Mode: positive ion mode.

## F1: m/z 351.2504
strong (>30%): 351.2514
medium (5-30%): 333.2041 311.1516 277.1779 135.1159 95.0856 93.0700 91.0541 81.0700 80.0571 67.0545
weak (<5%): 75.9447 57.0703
Composition C19H36NaO4+; not identified further. Another ion of the same compound would help confirm this. Elutes at 5.8 min.
Peak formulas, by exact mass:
  57.0703 C4H9+
  67.0545 C5H7+
  81.0700 C6H9+
  91.0541 C7H7+
  93.0700 C7H9+
  95.0856 C7H11+
  135.1159 C10H15+
  277.1779 C15H26NaO3+
  351.2514 C19H36NaO4+ (precursor)

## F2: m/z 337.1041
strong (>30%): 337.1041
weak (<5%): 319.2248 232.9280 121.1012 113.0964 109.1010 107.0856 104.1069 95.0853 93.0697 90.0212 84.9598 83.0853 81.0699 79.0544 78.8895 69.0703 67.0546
Best ion formula, uncertain: C18H18NaO5+. Elutes at 5.8 min.
Peak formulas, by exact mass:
  67.0546 C5H7+
  69.0703 C5H9+
  79.0544 C6H7+
  81.0699 C6H9+
  83.0853 C6H11+
  93.0697 C7H9+
  95.0853 C7H11+
  107.0856 C8H11+
  109.1010 C8H13+
  113.0964 C7H13O+
  121.1012 C9H13+
  337.1041 C18H18NaO5+ (precursor)

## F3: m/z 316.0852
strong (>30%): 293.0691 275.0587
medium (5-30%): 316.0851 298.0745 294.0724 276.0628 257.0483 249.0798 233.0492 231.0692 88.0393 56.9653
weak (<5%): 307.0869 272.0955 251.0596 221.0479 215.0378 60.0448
Neutral losses: H2O to 298.0745. By mass alone: 88.0393 C3H6NO2+. Elutes at 5.9 min.

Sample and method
Organism or sample type: Mus musculus
Instrument: Q Exactive
Study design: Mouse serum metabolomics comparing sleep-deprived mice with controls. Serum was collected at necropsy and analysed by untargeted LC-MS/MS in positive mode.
Treatment: control (no sleep deprivation)
Material: serum
Strain: C57BL/6N
Method: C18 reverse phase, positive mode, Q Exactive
Health: healthy
Extract: methanol-water (4:1)
Project: ONR Primary - plasma
Tags: sleep, GNPS, plasma, metabolomics
